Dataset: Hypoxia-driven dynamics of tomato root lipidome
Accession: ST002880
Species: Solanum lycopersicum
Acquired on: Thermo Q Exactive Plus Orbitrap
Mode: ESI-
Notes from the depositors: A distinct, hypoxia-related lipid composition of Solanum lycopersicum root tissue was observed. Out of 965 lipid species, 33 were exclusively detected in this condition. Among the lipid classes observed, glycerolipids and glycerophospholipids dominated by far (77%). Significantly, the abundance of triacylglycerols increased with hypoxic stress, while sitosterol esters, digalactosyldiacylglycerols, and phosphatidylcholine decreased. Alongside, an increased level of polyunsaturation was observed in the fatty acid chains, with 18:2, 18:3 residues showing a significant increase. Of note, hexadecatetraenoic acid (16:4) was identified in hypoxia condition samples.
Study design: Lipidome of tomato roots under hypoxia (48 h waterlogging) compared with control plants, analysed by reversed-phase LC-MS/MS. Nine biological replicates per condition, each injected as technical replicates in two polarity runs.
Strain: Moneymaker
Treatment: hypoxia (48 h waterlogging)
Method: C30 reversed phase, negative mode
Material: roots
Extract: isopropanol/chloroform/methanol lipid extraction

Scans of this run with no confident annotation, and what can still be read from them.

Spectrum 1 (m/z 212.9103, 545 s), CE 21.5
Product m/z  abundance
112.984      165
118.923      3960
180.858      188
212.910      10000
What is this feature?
Likely inorganic or metal-containing ion.

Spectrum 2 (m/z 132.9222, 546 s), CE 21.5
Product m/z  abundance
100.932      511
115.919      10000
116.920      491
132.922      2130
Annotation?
Likely inorganic or metal-containing ion. A better scan would help confirm this.

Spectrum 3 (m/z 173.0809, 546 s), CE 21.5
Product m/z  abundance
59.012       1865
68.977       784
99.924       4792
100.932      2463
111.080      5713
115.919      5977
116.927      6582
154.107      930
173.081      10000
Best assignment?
Likely inorganic or metal-containing ion.

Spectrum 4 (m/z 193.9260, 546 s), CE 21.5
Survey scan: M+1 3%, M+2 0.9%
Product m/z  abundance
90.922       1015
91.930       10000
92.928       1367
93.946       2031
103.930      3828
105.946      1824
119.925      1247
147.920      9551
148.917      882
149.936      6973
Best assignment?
Likely inorganic or metal-containing ion.

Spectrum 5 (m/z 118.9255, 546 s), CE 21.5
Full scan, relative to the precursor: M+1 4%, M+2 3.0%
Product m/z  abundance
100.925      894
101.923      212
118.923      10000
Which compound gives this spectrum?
Likely inorganic or metal-containing ion. A better scan would help confirm this.

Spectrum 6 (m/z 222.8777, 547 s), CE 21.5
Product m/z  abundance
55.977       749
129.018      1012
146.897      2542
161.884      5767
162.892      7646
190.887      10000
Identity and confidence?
Likely inorganic or metal-containing ion.

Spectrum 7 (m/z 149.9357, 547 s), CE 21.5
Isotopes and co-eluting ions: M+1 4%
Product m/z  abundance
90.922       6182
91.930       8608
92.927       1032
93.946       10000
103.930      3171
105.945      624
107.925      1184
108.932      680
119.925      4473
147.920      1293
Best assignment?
Likely inorganic or metal-containing ion.

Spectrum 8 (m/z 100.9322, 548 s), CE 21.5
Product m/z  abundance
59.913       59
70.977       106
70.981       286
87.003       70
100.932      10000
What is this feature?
Likely inorganic or metal-containing ion.
